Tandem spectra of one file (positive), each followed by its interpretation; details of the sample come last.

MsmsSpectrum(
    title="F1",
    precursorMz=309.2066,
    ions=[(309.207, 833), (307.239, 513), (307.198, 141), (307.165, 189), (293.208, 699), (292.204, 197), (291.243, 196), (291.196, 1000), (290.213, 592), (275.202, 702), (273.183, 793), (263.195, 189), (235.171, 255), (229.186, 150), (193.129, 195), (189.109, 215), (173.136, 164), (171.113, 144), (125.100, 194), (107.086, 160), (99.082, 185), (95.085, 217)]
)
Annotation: Tentative composition C18H29O4+. Retention time: 4.0 min.

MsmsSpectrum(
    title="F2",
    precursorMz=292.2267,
    ions=[(292.227, 1000, "C18H30NO2+ precursor"), (290.209, 25), (276.231, 11), (275.204, 42), (274.214, 150, "C18H28NO+ (loss of H2O)"), (273.196, 11), (272.192, 11), (247.215, 11), (246.223, 27, "C17H28N+ (loss of CH2O2)"), (232.170, 30, "C15H22NO+ (loss of C3H8O)"), (223.134, 10), (181.079, 10), (178.090, 20), (177.158, 10), (176.141, 11), (156.083, 8, "C11H10N+"), (151.114, 10), (133.103, 9), (123.081, 14, "C8H11O+"), (107.082, 12), (105.070, 24, "C8H9+"), (95.048, 10, "C6H7O+")]
)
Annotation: C18H30NO2+; most likely C18H29NO2 as [M+H]+. No structure assigned. Retention time: 3.7 min.

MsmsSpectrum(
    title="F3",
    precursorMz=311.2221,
    ions=[(311.223, 533, "C18H31O4+ precursor"), (309.226, 561), (295.227, 98), (295.193, 101, "C17H27O4+ (loss of CH4)"), (294.207, 106), (294.172, 105), (293.211, 1000, "C18H29O3+ (loss of H2O)"), (291.204, 233), (275.195, 306), (227.130, 159, "C12H19O4+ (loss of C6H12)"), (223.132, 89, "C13H19O3+ (loss of C5H12O)"), (211.131, 275, "C12H19O3+"), (193.121, 154, "C12H17O2+"), (189.111, 94, "C9H17O4+"), (177.124, 118), (172.132, 97), (153.131, 88), (147.122, 168), (139.097, 89), (125.098, 125, "C8H13O+"), (119.088, 88), (95.050, 88, "C6H7O+")]
)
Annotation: C18H31O4+; most likely C18H30O4 as [M+H]+. No structure assigned. Retention time: 3.8 min.

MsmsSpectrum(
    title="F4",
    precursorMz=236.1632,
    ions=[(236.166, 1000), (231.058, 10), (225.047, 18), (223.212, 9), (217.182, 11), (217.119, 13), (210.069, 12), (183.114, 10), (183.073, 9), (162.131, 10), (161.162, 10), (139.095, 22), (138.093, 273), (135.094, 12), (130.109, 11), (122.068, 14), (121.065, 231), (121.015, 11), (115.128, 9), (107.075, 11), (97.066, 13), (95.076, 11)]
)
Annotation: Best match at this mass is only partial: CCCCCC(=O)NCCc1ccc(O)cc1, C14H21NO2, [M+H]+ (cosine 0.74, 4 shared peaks). Candidate ion formulas, none certain: C14H22NO2+ (score 0.73, explains 45%). Top candidate: [M+H]+ of C14H21NO2. Assuming C14H22NO2+: peaks explained: 138.093 C8H12NO+, 121.065 C8H9O+, 97.066 C6H9O+. Retention time: 3.8 min.

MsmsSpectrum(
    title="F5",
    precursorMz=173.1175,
    ions=[(173.118, 1000, "C9H17O3+ precursor"), (156.146, 18), (156.105, 15), (155.106, 289, "C9H15O2+ (loss of H2O)"), (137.097, 53, "C9H13O+ (loss of 2 H2O)"), (137.070, 23), (127.115, 31), (126.099, 28), (119.061, 31), (117.056, 12), (111.078, 19), (110.104, 60), (109.101, 490, "C8H13+ (loss of CH2O2 + H2O)"), (101.034, 22), (98.090, 30), (95.086, 29, "C7H11+ (loss of C2H6O3)"), (95.020, 31), (93.072, 16)]
)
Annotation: C9H17O3+; most likely C9H16O3 as [M+H]+. No structure assigned. A better scan would help confirm this. Retention time: 4.2 min.

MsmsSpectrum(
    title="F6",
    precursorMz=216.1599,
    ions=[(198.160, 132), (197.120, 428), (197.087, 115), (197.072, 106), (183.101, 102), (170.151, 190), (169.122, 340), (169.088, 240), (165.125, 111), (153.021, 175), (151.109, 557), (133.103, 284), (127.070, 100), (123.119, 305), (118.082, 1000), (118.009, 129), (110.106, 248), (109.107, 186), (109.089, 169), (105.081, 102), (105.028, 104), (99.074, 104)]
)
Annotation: Tentative composition C11H22NO3+. A better scan would help confirm this. Some main peaks are unassigned, so the spectrum may be mixed. Retention time: 3.8 min.

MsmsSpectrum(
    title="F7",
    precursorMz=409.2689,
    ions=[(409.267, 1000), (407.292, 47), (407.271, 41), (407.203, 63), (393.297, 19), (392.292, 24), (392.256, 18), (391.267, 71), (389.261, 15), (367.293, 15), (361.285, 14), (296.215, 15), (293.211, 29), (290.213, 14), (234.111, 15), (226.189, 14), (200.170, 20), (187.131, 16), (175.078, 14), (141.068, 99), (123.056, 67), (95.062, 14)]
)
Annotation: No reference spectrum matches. No formula scored well. Precursor loses HF to 389.261. By mass alone: 95.062 C5H7N2+. Retention time: 3.9 min.

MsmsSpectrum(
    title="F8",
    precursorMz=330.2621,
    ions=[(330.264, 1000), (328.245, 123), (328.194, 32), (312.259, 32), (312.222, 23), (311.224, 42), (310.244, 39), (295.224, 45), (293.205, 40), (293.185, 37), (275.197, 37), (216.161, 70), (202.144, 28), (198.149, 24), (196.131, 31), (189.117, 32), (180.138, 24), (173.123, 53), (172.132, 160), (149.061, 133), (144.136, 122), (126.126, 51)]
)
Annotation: Tentative composition C18H36NO4+. Retention time: 3.7 min.

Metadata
Source given for the study: environmental samples
MS platform: maXis
Study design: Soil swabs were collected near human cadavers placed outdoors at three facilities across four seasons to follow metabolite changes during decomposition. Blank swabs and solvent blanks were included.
Setting: semi-arid steppe facility
Treatment: cadaver decomposition
Method: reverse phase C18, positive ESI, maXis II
Material: soil swab near human cadaver
Data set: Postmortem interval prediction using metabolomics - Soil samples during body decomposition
